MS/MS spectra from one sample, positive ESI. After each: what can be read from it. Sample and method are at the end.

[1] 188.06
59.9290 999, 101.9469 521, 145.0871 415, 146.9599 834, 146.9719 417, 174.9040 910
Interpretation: Likely inorganic or metal-containing ion. This scan alone may not settle the call. RT 14.7 min.

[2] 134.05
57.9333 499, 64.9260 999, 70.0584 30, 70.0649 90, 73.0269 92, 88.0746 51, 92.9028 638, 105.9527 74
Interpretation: Likely inorganic or metal-containing ion. RT 14.7 min.

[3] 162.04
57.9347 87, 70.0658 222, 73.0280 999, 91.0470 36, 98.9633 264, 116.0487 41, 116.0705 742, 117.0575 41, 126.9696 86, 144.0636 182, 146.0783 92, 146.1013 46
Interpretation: Low-mass fragments fit 73.0280 C3H5O2+. Formula: undetermined. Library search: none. RT 14.7 min.

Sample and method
Source: Mus musculus
Acquired on: ABI Sciex 5600 TripleTOF
Preparation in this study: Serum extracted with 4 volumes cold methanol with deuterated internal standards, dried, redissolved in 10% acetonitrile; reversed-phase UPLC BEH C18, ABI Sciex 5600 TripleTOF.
Genotype: Ahr heterozygous (Ahr+/-)
Material: serum
Treatment: none (chow diet)
This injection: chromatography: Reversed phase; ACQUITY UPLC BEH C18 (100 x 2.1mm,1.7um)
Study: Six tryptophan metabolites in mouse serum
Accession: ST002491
